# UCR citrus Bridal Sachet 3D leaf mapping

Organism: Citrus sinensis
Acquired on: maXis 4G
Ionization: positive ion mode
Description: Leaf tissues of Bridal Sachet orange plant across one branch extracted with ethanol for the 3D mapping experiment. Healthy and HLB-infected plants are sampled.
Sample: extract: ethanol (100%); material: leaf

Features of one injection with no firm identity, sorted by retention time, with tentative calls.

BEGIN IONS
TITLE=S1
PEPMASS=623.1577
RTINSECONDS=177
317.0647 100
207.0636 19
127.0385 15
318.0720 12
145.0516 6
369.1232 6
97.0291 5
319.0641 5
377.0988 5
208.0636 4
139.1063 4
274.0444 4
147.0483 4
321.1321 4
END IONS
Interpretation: Likely formula C28H30O16 ([M+H]+, ion C28H31O16+). Confidence 0.77.
Peak formulas, by exact mass: 97.0291 C5H5O2+; 127.0385 C6H7O3+; 207.0636 C11H11O4+; 317.0647 C16H13O7+; 319.0641 C12H15O10+; 321.1321 C17H21O6+; 377.0988 C22H17O6+

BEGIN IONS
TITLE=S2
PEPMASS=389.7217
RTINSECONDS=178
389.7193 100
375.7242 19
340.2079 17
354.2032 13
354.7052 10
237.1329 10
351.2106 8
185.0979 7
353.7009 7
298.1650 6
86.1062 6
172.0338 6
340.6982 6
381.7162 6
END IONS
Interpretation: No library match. No formula scored well. Losses from the precursor: 2 H2O to 353.7009.

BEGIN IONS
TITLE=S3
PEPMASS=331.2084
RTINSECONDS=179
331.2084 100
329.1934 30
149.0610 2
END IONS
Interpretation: Best ion formula, uncertain: C15H32NaO6+. Another ion of the same compound would help confirm this.

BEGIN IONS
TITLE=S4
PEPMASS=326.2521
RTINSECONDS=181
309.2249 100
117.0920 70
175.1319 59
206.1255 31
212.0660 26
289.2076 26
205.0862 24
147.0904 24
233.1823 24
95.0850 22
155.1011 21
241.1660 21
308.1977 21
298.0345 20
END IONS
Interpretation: Composition C15H36NO6+; not identified further. This scan alone may not settle the call.

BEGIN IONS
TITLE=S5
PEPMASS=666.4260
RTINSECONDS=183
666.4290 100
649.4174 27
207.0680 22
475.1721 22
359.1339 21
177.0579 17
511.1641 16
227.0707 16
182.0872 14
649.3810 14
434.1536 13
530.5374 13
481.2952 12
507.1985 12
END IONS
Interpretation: Best ion formula, uncertain: C29H64NO15+. This scan alone may not settle the call.

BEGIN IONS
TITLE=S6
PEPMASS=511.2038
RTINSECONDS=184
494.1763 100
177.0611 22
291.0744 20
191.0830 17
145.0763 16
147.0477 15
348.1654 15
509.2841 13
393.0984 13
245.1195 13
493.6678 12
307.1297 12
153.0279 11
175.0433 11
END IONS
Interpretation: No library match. Formula candidates: C25H30F3N2O6+ (score 0.45, explains 83%); C23H29F2N4O7+ (score 0.15, explains 83%). Losses from the precursor: NH3 to 494.1763.

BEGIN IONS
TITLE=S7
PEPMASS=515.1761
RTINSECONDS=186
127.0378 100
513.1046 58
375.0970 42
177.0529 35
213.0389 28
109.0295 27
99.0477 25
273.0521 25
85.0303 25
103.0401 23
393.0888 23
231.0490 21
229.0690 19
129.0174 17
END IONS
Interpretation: Best ion formula, uncertain: C23H31O13+. Confidence 0.55.
Peak formulas, by exact mass: 103.0401 C4H7O3+; 109.0295 C6H5O2+; 127.0378 C6H7O3+; 129.0174 C5H5O4+; 177.0529 C10H9O3+; 213.0389 C9H9O6+; 229.0690 C10H13O6+; 231.0490 C9H11O7+

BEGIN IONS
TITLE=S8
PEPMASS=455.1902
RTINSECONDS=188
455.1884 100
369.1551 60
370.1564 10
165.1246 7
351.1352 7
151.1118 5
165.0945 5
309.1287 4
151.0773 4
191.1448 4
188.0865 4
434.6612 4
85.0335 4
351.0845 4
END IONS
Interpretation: Likely formula C20H32O10 ([M+Na]+, ion C20H32NaO10+). This scan alone may not settle the call. Confidence 0.76.
Peak formulas, by exact mass: 151.1118 C10H15O+; 165.1246 C9H18NaO+; 309.1287 C14H22NaO6+ loss of C6H10O4; 369.1551 C18H25O8+ loss of C2H7NaO2; 455.1884 precursor

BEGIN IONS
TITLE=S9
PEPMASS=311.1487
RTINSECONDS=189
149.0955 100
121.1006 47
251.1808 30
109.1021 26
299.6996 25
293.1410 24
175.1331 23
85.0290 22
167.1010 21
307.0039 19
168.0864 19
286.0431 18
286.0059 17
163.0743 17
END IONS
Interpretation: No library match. No formula scored well. Losses from the precursor: C6H10O5 to 149.0955.

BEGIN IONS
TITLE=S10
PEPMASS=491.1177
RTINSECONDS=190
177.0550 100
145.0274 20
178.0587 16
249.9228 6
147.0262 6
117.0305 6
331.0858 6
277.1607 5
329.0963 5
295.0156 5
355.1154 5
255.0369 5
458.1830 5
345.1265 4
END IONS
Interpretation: Best ion formula, uncertain: C23H23O12+. Confidence 0.80.
Peak formulas, by exact mass: 145.0274 C9H5O2+; 177.0550 C10H9O3+; 355.1154 C20H19O6+ loss of C3H4O6

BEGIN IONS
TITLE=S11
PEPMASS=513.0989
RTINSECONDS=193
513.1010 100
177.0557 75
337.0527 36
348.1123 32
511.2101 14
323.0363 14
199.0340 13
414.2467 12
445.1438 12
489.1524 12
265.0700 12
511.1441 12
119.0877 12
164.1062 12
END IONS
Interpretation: Best ion formula, uncertain: C23H22NaO12+. Confidence 0.56.
Peak formulas, by exact mass: 177.0557 C10H9O3+; 199.0340 C10H8NaO3+; 265.0700 C13H13O6+; 513.1010 precursor

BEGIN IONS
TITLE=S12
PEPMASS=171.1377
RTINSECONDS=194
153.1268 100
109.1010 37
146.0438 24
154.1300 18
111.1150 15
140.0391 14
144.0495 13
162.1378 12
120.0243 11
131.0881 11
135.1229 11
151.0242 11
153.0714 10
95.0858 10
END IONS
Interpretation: Likely formula C10H18O2 ([M+H]+, ion C10H19O2+). Confidence 0.87.
Chance of each structure for C10H18O2 [M+H]+: 0.09 delta-Decalactone, CCCCCC1CCCC(=O)O1; 0.03 gamma-Decalactone, CCCCCCC1CCC(=O)O1; 0.03 6-ethyl-4,5,5-trimethyloxan-2-one, CCC1OC(=O)CC(C)C1(C)C; 0.85 not listed
Peak formulas, by exact mass: 95.0858 C7H11+ loss of C3H8O2; 109.1010 C8H13+ loss of C2H6O2; 111.1150 C8H15+ loss of C2H4O2; 153.1268 C10H17O+ loss of H2O

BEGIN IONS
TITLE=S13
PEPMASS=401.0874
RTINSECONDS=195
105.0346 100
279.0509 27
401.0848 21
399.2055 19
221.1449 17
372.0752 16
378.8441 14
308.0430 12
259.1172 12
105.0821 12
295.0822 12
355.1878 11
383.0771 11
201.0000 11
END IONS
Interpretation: Best ion formula, uncertain: C20H17O9+. Another ion of the same compound would help confirm this.

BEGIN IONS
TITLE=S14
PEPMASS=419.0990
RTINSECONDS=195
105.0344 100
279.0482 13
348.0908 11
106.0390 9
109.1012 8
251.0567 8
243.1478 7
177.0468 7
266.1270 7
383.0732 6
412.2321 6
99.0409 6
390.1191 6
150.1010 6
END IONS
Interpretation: Composition C20H19O10+; not identified further. Class: Organooxygen compounds. This scan alone may not settle the call. Confidence 0.97.
Peak formulas, by exact mass: 105.0344 C7H5O+; 109.1012 C8H13+; 279.0482 C13H11O7+ loss of C7H8O3; 383.0732 C20H15O8+ loss of 2 H2O

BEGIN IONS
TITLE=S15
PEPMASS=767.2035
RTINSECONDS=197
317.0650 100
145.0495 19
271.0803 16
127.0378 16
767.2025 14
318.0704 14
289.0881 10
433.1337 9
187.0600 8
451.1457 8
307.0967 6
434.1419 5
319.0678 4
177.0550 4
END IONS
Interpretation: Likely formula C34H38O20 ([M+H]+, ion C34H39O20+). Confidence 0.85.
Chance of each structure for C34H38O20 [M+H]+: 0.11 COc1cc(-c2oc3cc(O)cc(O)c3c(=O)c2OC2OC(COC(=O)CC(C)(O)CC(=O)O)C(O)C(O)C2OC2OC(C)C(=O)C(O)C2O)ccc1O (in silico); 0.89 not listed
Peak formulas, by exact mass: 127.0378 C6H7O3+; 145.0495 C6H9O4+; 177.0550 C10H9O3+; 187.0600 C8H11O5+; 271.0803 C12H15O7+; 289.0881 C12H17O8+; 307.0967 C19H15O4+; 317.0650 C16H13O7+; 433.1337 C18H25O12+; 451.1457 C18H27O13+; 767.2025 precursor

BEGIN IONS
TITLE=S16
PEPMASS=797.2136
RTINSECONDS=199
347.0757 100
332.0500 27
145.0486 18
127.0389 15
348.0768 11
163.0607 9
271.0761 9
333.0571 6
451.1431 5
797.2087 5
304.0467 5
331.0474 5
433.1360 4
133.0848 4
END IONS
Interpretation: Likely formula C35H40O21 ([M+H]+, ion C35H41O21+). Confidence 0.86.
Peak formulas, by exact mass: 127.0389 C6H7O3+; 133.0848 C6H13O3+; 145.0486 C6H9O4+; 163.0607 C6H11O5+; 271.0761 C19H11O2+; 331.0474 C9H15O13+; 333.0571 C16H13O8+; 347.0757 C17H15O8+; 433.1360 C18H25O12+; 451.1431 C18H27O13+; 797.2087 precursor

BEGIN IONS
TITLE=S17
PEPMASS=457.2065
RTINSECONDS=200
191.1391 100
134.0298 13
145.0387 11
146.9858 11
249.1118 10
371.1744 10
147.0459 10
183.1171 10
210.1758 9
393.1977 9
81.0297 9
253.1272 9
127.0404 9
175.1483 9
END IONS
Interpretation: Best ion formula, uncertain: C22H33O10+. This scan alone may not settle the call. Some main peaks are unassigned, so the spectrum may be mixed.

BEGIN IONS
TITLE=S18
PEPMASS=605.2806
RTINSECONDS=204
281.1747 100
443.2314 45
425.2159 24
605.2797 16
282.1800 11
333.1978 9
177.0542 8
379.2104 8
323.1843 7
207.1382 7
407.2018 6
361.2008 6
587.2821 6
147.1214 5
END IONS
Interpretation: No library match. No formula scored well. Losses from the precursor: C6H12O6 to 425.2159, C12H20O10 to 281.1747.

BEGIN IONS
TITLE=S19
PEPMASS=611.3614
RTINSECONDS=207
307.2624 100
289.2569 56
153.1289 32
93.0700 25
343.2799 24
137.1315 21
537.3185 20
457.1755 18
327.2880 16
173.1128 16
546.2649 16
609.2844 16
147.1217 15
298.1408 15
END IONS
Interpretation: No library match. No formula scored well.

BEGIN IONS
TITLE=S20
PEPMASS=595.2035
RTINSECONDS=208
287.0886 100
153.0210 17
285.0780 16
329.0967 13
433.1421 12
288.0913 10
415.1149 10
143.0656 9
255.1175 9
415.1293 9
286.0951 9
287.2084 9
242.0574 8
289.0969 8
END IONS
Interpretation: Best ion formula, uncertain: C28H35O14+. Confidence 0.84.
Peak formulas, by exact mass: 255.1175 C20H15+; 285.0780 C9H17O10+; 287.0886 C16H15O5+; 415.1149 C25H19O6+ loss of C3H16O8

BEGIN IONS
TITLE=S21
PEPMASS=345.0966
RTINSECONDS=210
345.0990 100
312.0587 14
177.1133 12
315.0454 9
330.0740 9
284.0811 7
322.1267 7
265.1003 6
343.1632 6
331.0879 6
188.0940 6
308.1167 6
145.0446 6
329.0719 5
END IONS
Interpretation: Likely formula C18H16O7 ([M+H]+, ion C18H17O7+).

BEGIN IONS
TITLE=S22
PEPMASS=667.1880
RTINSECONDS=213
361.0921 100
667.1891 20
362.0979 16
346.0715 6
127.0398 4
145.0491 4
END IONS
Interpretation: Likely formula C30H34O17 ([M+H]+, ion C30H35O17+). This scan alone may not settle the call. Confidence 0.78.
Chance of each structure for C30H34O17 [M+H]+: 0.05 Sudachiin B, COc1cc(-c2cc(=O)c3c(O)c(OC)c(O)c(OC)c3o2)ccc1OC1OC(COC(=O)CC(C)(O)COC=O)C(O)C(O)C1O; 0.04 Sudachiin C, COc1cc(-c2cc(=O)c3c(O)c(OC)c(OC4OC(COC(=O)CC(C)(O)COC=O)C(O)C(O)C4O)c(OC)c3o2)ccc1O; 0.04 COc1cc(-c2cc(=O)c3c(O)c(OC)c(OC(=O)CC(C)(O)CC(=O)O)c(OC)c3o2)ccc1OC1OC(CO)C(O)C(O)C1O; 0.03 COc1cc(-c2cc(=O)c3c(O)c(OC)c(OC4OC(COC(=O)CC(C)(O)CC(=O)O)C(O)C(O)C4O)c(OC)c3o2)ccc1O; 0.84 not listed
Peak formulas, by exact mass: 127.0398 C6H7O3+; 145.0491 C6H9O4+; 361.0921 C18H17O8+; 667.1891 precursor

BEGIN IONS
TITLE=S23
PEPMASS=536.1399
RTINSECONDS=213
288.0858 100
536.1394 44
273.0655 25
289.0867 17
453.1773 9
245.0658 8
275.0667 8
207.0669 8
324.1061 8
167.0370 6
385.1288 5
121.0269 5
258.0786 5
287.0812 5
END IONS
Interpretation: Best ion formula, uncertain: C24H26NO13+. Confidence 0.53.
Peak formulas, by exact mass: 121.0269 C7H5O2+; 245.0658 C10H13O7+; 258.0786 C7H16NO9+; 275.0667 C18H11O3+; 288.0858 C15H14NO5+; 324.1061 C15H18NO7+; 385.1288 C21H21O7+ loss of C3H5NO6; 536.1394 precursor

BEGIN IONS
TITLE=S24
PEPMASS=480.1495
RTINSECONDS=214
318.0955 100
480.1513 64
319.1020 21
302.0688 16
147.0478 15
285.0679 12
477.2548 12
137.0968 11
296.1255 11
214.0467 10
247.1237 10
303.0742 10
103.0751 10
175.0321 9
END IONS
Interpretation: Best ion formula, uncertain: C22H26NO11+. Confidence 0.57.
Peak formulas, by exact mass: 103.0751 C5H11O2+; 137.0968 C9H13O+; 296.1255 C18H18NO3+ loss of C4H8O8; 302.0688 C8H16NO11+ loss of C14H10; 318.0955 C16H16NO6+ loss of C6H10O5; 319.1020 C13H19O9+ loss of C9H7NO2; 480.1513 precursor

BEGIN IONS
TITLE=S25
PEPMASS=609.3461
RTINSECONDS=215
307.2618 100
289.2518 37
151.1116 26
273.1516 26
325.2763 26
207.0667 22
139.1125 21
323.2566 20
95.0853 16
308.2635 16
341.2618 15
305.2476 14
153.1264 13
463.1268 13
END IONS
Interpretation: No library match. No formula scored well.

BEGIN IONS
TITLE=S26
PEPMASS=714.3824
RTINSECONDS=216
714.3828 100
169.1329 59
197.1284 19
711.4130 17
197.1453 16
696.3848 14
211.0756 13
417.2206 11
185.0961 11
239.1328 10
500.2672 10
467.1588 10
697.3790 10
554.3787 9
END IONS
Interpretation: Likely formula C35H51N7O9 ([M+H]+, ion C35H52N7O9+). This scan alone may not settle the call. Confidence 0.92.
Chance of each structure for C35H51N7O9 [M+H]+: 0.19 CC(C)C1NC(=O)C2CCCN2C(=O)C(C(C)C)NC(=O)C2CCCN2C(=O)C(C(C)O)NC(=O)CNC(=O)C(Cc2ccc(O)cc2)NC1=O (in silico); 0.81 not listed
Peak formulas, by exact mass: 169.1329 C9H17N2O+; 185.0961 C13H13O+; 197.1284 C10H17N2O2+; 211.0756 C14H11O2+; 239.1328 C7H19N4O5+; 467.1588 C23H23N4O7+; 714.3828 precursor

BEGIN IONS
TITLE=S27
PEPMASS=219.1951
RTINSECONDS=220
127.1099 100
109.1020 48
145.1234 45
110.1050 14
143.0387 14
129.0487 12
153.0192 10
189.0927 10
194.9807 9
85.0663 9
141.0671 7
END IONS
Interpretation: Composition C12H27O3+; not identified further. This scan alone may not settle the call. Some main peaks are unassigned, so the spectrum may be mixed.

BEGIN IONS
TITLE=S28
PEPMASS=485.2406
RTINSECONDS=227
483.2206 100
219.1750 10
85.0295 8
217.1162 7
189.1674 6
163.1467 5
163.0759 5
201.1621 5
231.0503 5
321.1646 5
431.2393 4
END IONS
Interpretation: Best ion formula, uncertain: C24H37O10+. This scan alone may not settle the call.

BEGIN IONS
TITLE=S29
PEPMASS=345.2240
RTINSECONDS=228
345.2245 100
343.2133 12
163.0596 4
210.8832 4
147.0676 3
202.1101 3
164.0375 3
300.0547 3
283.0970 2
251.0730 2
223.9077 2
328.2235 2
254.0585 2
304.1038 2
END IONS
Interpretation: Composition C16H34NaO6+; not identified further. Another ion of the same compound would help confirm this.
